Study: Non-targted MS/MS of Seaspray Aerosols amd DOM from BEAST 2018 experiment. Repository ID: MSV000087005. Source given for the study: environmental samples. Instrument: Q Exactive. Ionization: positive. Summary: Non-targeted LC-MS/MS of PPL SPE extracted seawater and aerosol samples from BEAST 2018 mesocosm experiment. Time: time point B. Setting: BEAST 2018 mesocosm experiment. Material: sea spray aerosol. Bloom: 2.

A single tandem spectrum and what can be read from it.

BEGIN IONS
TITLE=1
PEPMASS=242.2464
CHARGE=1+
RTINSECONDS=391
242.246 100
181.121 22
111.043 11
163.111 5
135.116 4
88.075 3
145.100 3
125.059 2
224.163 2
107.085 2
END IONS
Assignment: Fragments with one fitting formula: 88.075 C4H10NO+.
